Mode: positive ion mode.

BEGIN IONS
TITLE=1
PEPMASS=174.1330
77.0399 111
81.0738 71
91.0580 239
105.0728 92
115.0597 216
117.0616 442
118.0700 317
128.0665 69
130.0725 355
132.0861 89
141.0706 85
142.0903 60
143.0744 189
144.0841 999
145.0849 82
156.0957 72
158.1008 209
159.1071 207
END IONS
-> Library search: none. No formula scored well. Neutral losses: C4H8 to 118.0700, C3H9N to 115.0597. RT = 4.3 min

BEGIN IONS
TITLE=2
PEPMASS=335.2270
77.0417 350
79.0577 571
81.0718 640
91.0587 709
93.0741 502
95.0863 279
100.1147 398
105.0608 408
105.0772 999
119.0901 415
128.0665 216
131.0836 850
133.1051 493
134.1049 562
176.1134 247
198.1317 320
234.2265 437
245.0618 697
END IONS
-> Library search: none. No formula scored well. Fragments with one fitting formula: 95.0863 C7H11+. RT = 3.0 min

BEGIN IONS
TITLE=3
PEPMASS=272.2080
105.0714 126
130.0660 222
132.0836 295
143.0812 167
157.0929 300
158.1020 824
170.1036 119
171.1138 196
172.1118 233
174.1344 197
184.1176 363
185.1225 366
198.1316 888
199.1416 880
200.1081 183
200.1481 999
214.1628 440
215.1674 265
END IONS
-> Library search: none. No formula scored well. RT = 4.3 min

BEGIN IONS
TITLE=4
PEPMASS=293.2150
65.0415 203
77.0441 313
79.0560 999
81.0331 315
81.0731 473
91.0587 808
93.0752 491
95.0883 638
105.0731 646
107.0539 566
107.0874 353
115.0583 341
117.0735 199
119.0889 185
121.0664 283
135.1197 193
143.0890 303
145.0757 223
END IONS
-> Best ion formula, uncertain: C18H29O3+. Some main peaks are unassigned, so the spectrum may be mixed. RT = 4.1 min

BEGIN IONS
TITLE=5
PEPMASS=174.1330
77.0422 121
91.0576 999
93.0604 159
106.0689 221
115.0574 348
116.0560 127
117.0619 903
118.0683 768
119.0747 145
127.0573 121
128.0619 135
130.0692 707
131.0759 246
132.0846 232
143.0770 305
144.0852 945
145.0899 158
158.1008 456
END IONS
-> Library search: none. Formula candidates: C9H20NS+ (56% of fragment height). Neutral losses: C3H6 to 132.0846, C5H8 to 106.0689. RT = 5.7 min

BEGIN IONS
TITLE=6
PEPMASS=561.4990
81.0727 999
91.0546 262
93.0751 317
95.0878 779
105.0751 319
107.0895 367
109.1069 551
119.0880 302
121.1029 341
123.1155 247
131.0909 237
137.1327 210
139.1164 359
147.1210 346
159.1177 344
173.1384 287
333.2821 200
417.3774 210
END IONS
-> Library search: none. No formula scored well. Fragments with one fitting formula: 159.1177 C12H15+, 137.1327 C10H17+, 91.0546 C7H7+. Commonly read as 91.0546 (benzyl or tropylium), though other structures fit. RT = 6.0 min

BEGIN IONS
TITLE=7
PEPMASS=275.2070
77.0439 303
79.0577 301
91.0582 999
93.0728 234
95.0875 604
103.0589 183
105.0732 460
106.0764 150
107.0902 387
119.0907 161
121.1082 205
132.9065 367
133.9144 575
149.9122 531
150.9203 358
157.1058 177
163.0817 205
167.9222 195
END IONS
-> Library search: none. No formula scored well. RT = 5.5 min

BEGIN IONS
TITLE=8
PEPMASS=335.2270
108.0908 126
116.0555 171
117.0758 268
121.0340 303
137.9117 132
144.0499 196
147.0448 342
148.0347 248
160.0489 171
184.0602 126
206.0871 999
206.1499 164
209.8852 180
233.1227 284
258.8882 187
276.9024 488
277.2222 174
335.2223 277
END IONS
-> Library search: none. No formula scored well. RT = 2.3 min

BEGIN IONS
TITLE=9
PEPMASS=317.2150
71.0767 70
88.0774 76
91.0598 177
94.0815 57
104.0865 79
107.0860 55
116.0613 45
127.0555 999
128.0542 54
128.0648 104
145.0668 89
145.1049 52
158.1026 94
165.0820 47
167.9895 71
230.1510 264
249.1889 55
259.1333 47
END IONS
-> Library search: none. No formula scored well. Fragments with one fitting formula: 107.0860 C8H11+. RT = 5.8 min

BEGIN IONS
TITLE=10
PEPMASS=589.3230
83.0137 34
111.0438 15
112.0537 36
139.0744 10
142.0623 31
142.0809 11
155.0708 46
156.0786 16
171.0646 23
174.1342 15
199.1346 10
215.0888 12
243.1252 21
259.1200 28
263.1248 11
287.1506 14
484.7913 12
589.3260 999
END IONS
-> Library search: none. No formula scored well. Fragments with one fitting formula: 83.0137 C4H3O2+. RT = 6.1 min

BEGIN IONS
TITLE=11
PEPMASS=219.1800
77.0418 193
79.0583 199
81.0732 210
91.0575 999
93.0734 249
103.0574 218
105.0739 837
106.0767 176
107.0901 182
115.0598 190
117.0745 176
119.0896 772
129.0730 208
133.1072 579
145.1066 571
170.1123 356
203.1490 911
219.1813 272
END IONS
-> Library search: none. No formula scored well. RT = 2.2 min

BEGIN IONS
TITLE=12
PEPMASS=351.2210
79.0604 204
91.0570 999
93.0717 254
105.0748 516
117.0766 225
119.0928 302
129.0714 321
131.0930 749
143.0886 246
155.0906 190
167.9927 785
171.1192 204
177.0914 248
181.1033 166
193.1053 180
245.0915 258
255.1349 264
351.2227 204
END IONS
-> Best ion formula, uncertain: C20H31O5+. This scan alone may not settle the call. Some main peaks are unassigned, so the spectrum may be mixed. RT = 2.4 min

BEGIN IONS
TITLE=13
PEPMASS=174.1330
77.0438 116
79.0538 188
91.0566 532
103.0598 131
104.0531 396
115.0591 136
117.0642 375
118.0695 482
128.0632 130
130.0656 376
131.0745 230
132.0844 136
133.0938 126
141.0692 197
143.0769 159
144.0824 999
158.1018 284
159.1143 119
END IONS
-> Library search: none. No formula scored well. Neutral losses: C4H8 to 118.0695, C3H9N to 115.0591. RT = 2.9 min

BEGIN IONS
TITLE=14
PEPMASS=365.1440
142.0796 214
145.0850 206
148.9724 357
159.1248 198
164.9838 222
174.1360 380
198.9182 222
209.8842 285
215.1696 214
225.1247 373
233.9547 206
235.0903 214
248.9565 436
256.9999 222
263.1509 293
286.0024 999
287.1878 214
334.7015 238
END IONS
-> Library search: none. No formula scored well. Fragments with one fitting formula: 174.1360 C6H16N5O+, 159.1248 C6H15N4O+. RT = 6.2 min

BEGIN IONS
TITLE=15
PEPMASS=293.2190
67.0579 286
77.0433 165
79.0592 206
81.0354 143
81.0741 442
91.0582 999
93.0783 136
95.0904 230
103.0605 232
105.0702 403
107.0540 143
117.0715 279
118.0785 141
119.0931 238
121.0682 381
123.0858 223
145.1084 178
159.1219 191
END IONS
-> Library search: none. No formula scored well. RT = 4.1 min

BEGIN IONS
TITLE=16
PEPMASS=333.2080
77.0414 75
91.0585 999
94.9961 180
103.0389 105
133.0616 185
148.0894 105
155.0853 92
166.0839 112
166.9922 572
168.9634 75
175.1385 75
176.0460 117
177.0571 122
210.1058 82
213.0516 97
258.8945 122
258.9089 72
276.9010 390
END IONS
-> Best ion formula, uncertain: C20H29O4+. Some main peaks are unassigned, so the spectrum may be mixed. RT = 4.3 min

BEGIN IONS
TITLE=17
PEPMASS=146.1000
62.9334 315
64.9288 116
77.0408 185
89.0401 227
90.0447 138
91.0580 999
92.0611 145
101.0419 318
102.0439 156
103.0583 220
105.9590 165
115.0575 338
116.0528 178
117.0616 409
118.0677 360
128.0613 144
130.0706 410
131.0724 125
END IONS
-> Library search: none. No formula scored well. Neutral losses: C2H4 to 118.0677, CH5N to 115.0575, C2H7N to 101.0419. RT = 5.7 min

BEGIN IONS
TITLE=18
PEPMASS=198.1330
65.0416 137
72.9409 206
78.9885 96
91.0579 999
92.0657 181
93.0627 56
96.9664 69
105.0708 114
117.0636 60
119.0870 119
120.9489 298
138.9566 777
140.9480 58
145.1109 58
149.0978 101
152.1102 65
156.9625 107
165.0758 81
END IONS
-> Best ion formula, uncertain: C11H20NS+. Some main peaks are unassigned, so the spectrum may be mixed. RT = 2.2 min

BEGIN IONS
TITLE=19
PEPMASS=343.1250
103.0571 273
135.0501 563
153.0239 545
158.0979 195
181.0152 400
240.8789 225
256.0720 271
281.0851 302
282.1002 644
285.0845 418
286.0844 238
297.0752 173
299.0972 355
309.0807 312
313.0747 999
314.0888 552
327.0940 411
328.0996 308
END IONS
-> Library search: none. No formula scored well. Fragments with one fitting formula: 158.0979 C11H12N+. RT = 2.7 min

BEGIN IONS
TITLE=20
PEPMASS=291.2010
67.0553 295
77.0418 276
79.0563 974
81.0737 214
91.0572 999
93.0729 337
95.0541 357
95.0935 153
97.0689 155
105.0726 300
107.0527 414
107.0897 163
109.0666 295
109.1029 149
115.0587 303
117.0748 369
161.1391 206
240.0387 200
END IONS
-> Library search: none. No formula scored well. Fragments with one fitting formula: 67.0553 C5H7+. RT = 5.1 min

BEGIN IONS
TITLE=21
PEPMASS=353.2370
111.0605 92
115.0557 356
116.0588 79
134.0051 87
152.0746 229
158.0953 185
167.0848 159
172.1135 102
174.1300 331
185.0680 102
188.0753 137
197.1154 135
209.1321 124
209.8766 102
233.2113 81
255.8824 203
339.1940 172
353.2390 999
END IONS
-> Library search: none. No formula scored well. Fragments with one fitting formula: 172.1135 C12H14N+, 115.0557 C9H7+. RT = 1.9 min

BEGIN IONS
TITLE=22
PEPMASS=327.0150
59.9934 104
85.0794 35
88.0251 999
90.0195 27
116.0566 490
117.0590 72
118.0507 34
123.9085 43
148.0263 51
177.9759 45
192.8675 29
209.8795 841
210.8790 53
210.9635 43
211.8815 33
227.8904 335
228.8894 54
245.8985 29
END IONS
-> Reads as inorganic or metal-containing ion. This scan alone may not settle the call. RT = 4.2 min

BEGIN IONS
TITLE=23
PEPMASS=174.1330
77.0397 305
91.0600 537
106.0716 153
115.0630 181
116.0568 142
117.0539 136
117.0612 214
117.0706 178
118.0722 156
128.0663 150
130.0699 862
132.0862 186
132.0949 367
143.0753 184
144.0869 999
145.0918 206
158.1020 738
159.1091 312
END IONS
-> Best ion formula, uncertain: C9H20NS+. The call may need more than this one scan. Some main peaks are unassigned, so the spectrum may be mixed. RT = 4.8 min

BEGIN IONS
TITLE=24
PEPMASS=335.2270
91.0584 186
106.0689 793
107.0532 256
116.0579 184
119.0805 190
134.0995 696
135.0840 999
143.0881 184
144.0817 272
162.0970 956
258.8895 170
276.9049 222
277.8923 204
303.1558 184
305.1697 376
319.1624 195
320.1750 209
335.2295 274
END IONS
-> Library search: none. No formula scored well. Fragments with one fitting formula: 144.0817 C10H10N+. RT = 4.1 min

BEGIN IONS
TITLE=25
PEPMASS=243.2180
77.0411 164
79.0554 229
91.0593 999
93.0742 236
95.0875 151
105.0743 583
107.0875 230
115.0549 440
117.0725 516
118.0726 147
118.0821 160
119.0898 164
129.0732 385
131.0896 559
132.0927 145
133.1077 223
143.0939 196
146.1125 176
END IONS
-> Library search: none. No formula scored well. Fragments with one fitting formula: 143.0939 C5H11N4O+. RT = 3.8 min

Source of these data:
Organism: Gaeumannomyces graminis
MS platform: Xevo G2 Q-Tof
Preparation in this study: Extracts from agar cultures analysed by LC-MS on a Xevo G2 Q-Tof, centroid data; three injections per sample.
Data set: Cocultivos B. velezensis contra patogenos B. glumae, G. graminis y R. solani
Repository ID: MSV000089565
